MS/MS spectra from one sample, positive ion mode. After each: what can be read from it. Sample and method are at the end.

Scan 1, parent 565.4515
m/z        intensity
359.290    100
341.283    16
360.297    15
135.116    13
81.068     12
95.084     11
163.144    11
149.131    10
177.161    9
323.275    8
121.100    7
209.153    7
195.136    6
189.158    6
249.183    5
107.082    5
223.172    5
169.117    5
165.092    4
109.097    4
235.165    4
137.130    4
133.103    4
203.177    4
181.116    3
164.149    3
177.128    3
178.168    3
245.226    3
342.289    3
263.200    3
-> Fragments with one fitting formula: 135.116 C10H15+, 121.100 C9H13+. Eluted at 314 s.

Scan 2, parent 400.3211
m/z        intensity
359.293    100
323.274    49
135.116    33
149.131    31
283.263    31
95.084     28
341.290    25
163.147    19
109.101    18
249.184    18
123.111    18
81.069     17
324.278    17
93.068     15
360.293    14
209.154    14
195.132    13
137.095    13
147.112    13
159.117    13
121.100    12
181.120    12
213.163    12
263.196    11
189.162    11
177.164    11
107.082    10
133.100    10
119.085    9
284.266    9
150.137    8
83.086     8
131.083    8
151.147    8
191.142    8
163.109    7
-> The ion is C26H42NO2+. This scan alone may not settle the call. Eluted at 315 s.

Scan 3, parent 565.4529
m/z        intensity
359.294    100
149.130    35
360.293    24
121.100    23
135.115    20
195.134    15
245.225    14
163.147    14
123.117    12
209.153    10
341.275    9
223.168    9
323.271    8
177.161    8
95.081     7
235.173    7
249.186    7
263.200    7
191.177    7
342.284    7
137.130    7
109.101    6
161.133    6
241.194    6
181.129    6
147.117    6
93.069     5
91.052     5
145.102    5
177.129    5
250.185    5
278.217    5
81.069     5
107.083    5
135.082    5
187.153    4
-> Fragments with one fitting formula: 163.147 C12H19+, 123.117 C9H15+, 109.101 C8H13+. Eluted at 315 s.

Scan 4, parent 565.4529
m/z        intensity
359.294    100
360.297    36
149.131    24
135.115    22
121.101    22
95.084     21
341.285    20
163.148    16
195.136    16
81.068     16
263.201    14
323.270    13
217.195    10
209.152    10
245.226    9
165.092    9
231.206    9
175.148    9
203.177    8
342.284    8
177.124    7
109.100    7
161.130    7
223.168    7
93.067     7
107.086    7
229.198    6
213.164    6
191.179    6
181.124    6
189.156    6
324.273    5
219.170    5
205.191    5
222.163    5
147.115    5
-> Fragments with one fitting formula: 163.148 C12H19+, 149.131 C11H17+, 121.101 C9H13+. Eluted at 316 s.

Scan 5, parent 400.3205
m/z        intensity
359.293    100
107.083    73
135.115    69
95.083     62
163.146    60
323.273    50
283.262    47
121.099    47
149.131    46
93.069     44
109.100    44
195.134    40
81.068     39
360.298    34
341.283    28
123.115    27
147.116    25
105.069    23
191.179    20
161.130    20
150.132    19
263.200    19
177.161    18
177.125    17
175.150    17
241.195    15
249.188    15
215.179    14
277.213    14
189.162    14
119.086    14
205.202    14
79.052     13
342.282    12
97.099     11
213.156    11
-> The ion is C26H42NO2+. This scan alone may not settle the call. Eluted at 316 s.

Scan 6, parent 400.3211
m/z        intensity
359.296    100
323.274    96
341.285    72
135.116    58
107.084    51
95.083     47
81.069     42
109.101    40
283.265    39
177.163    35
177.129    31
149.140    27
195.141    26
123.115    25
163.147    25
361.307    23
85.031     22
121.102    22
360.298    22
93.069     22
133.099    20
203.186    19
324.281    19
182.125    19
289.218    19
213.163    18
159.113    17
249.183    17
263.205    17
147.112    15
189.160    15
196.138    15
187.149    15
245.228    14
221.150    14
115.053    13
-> The ion is C26H42NO2+. Eluted at 317 s.

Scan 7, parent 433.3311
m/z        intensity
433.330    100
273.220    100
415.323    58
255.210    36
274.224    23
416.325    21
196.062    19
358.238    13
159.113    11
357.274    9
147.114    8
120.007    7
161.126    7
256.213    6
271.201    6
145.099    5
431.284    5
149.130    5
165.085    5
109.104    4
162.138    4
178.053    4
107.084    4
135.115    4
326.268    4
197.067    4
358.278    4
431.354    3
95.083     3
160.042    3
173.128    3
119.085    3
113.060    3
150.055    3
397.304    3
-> The ion is C27H45O4+. This scan alone may not settle the call. Eluted at 318 s.
Candidates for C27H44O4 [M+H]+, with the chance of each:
  CC1COC(C2(O)OC3CC4C5CCC6CC(O)CCC6(C)C5CCC4(C)C3C2C)C1 (0.20)
  CC1COC2(OC3CC4C5CCC6CC(O)CCC6(C)C5CCC4(C)C3C2C)C1CO (0.09)
  Barbourgenin, CC1C2C(CC3C4CCC5CC(O)CCC5(C)C4CCC32C)OC12CCC(CO)CO2 (0.04)
  CC1COC2(OC3CC4C5CCC6CC(O)CCC6(C)C5CCC4(C)C3C2C)C(O)C1 (0.03)
  other (0.64)

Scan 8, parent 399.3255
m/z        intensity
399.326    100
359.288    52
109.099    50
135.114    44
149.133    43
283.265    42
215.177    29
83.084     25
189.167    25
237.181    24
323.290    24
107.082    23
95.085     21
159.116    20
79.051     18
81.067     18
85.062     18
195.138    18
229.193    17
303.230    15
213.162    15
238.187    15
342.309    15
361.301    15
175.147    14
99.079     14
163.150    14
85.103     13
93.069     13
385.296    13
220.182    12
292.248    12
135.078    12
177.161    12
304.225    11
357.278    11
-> Neutral losses: C3H6 to 357.278. Assigned ions: 215.177 C16H23+, 109.099 C8H13+, 83.084 C6H11+. Ion formula probably C27H43O2+. Eluted at 318 s.

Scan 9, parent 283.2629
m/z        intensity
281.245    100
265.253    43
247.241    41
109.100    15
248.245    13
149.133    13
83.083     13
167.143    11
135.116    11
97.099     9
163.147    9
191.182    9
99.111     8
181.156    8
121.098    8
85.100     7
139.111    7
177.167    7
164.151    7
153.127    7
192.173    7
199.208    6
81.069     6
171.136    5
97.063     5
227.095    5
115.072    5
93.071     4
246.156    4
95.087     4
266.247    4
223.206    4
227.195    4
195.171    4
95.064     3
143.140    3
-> Neutral losses: 2 H2O to 247.241. The ion is C18H35O2+. This scan alone may not settle the call. Eluted at 320 s.

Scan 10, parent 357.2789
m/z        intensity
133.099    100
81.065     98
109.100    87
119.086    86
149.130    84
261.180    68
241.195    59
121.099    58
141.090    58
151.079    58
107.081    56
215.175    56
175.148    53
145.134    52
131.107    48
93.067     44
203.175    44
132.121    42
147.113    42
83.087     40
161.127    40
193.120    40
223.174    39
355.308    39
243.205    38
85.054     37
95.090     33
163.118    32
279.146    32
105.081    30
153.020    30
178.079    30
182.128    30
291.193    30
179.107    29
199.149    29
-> Ion formula probably C24H37O2+. Much of the strong signal is not assigned to this ion. Eluted at 320 s.

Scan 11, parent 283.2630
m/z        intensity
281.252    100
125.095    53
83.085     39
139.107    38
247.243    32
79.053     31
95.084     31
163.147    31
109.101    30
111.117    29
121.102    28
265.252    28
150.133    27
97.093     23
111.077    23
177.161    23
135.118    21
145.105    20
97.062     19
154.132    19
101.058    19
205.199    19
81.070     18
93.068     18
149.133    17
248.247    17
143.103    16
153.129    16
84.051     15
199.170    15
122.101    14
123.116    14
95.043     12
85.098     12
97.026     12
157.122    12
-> Neutral losses: H2O to 265.252. The ion is C18H35O2+. Eluted at 321 s.

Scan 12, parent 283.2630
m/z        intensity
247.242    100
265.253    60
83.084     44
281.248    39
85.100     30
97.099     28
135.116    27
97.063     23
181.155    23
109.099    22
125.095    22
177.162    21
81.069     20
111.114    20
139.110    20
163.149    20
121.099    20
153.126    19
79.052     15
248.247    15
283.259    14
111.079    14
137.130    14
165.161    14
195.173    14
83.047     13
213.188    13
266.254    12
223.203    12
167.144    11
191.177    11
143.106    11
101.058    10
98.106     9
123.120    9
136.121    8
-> Neutral losses: H2O to 265.253, 2 H2O to 247.242. Likely the lipid FA 18:1 (C18H34O2, [M+H]+). Eluted at 322 s.

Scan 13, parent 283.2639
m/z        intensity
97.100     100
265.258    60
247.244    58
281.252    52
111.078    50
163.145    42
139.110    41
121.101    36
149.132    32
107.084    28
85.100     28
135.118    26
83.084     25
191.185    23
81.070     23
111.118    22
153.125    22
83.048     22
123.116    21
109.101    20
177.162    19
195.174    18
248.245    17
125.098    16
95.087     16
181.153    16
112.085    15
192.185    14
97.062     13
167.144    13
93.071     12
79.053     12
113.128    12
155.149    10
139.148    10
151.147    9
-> Assigned ions: 139.110 C9H15O+, 121.101 C9H13+, 97.100 C7H13+. The ion is C18H35O2+. Eluted at 324 s.

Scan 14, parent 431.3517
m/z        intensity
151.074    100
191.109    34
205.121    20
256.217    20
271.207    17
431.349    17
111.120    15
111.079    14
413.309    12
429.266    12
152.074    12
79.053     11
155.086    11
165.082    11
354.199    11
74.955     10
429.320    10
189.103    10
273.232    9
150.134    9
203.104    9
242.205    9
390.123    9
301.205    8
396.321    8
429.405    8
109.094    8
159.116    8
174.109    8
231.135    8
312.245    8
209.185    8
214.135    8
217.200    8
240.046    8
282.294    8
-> Ion formula probably C28H47O3+. Eluted at 328 s.

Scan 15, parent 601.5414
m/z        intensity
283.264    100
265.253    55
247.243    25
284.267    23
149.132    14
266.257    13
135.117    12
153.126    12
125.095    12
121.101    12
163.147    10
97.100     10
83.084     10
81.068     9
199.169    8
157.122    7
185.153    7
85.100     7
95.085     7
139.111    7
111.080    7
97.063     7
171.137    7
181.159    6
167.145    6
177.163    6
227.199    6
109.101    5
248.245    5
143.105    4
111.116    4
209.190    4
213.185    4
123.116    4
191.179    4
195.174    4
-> Ion formula probably C36H73O6+. This scan alone may not settle the call. Eluted at 328 s.

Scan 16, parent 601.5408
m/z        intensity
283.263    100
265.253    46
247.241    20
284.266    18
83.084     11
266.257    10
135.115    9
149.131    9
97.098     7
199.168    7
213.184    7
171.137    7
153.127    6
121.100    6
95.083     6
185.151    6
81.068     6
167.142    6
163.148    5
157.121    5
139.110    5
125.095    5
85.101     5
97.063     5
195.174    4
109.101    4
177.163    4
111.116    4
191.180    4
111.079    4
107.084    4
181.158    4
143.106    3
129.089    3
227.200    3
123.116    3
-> Ion formula probably C36H73O6+. This scan alone may not settle the call. Eluted at 329 s.

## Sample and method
Organism: Homo sapiens
Mass spectrometer: maXis
Run details: method: reverse phase C18, ESI positive, maXis II; extract: methanol-water (1:1); clinical group: healthy; material: feces
Data set: twin study
